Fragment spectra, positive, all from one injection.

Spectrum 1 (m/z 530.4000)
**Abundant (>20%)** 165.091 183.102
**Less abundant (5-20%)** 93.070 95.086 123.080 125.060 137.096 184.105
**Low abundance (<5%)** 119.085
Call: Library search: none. No formula scored well. Fragments with one fitting formula: 95.086 C7H11+, 93.070 C7H9+. Observed at 5.5 min.

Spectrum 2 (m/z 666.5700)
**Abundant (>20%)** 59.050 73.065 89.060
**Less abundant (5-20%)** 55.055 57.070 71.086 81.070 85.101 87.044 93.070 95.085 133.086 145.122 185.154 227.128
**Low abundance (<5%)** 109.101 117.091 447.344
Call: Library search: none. No formula scored well. Fragments with one fitting formula: 133.086 C6H13O3+, 95.085 C7H11+, 93.070 C7H9+, 89.060 C4H9O2+, 87.044 C4H7O2+, 85.101 C6H13+, 81.070 C6H9+, 73.065 C4H9O+, 71.086 C5H11+, 59.050 C3H7O+, 57.070 C4H9+, 55.055 C4H7+. Observed at 5.6 min.

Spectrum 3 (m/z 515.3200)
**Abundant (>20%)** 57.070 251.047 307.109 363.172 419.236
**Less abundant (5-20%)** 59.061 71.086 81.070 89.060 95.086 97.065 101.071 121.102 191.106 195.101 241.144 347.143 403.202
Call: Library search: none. No formula scored well. Fragments with one fitting formula: 121.102 C9H13+, 101.071 C4H9N2O+, 97.065 C6H9O+, 95.086 C7H11+, 89.060 C4H9O2+, 81.070 C6H9+, 71.086 C5H11+, 59.061 C2H7N2+, 57.070 C4H9+. Observed at 5.6 min.

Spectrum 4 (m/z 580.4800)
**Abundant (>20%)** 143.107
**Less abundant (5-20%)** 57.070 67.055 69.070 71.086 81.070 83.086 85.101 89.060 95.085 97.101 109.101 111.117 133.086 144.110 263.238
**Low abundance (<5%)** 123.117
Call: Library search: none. Formula candidates: C31H66NO8+, score 0.38. Fragments with one fitting formula: 111.117 C8H15+, 109.101 C8H13+, 97.101 C7H13+, 95.085 C7H11+, 89.060 C4H9O2+, 85.101 C6H13+, 83.086 C6H11+, 81.070 C6H9+, 71.086 C5H11+, 69.070 C5H9+, 67.055 C5H7+, 57.070 C4H9+. Observed at 5.7 min.

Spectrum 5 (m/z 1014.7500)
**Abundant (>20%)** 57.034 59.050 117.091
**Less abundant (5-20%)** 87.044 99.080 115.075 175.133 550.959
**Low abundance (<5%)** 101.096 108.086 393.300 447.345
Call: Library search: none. No formula scored well. Fragments with one fitting formula: 87.044 C4H7O2+, 59.050 C3H7O+, 57.034 C3H5O+. Observed at 6.0 min.

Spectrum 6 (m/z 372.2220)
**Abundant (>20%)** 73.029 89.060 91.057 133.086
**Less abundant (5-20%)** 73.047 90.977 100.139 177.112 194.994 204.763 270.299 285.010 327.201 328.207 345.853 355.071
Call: Ion C15H34NO9+, likely [M+NH4]+ of C15H30O9; structure open. This scan alone may not settle the call. (p = 0.76). Observed at 8.2 min.
Candidates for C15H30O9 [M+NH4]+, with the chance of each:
- O=C(O)CCOCCOCCOCCOCCOCCOCCO, p=0.18
- O=COCCOCCOCCOCCOCCOCCOCCO (in silico), p=0.07
- not listed, p=0.75
Annotated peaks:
- 73.029 = C3H5O2+
- 89.060 = C4H9O2+
- 133.086 = C6H13O3+
- 177.112 = C8H17O4+
- 327.201 = C14H31O8+ loss of CH3NO

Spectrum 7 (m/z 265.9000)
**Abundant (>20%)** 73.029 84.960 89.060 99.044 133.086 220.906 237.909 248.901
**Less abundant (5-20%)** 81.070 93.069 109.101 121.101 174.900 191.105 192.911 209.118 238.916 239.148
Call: Likely iron adduct ion: Fe2C4H10O4S+. (p = 0.66). Observed at 8.3 min.

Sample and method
Organism: Homo sapiens
Acquired on: Q Exactive
Sample metadata: time: day 3; method: C18 reverse phase, positive ESI, Q Exactive; extract: ethanol-water (9:1); material: oral cavity swab
